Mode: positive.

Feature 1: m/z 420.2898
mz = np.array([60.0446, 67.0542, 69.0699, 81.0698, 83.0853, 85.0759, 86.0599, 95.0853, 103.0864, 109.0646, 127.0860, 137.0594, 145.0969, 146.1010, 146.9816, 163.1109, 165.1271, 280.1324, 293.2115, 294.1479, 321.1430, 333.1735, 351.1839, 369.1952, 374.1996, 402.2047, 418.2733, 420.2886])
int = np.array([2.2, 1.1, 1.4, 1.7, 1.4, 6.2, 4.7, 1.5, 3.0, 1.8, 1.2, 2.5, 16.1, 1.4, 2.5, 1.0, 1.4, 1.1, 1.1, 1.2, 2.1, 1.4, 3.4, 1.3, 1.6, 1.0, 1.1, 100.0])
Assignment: Small ions: 165.1271 C11H17O+, 145.0969 C6H13N2O2+, 127.0860 C6H11N2O+, 109.0646 C7H9O+, 103.0864 C4H11N2O+, 95.0853 C7H11+, 86.0599 C4H8NO+, 85.0759 C4H9N2+, 83.0853 C6H11+, 81.0698 C6H9+, 69.0699 C5H9+, 67.0542 C5H7+, 60.0446 C2H6NO+. No formula scored well. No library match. RT = 408 s

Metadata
Organism or sample type: Alternaria
Mass spectrometer: Q Exactive
Study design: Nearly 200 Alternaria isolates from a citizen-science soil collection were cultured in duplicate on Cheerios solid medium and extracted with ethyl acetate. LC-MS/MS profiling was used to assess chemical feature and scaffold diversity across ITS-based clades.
Extract: ethyl acetate
Material: fungal culture extract
Method: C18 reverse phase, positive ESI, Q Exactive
Time: 3 weeks
Project: Chemical and Genetic Fungal Diversity
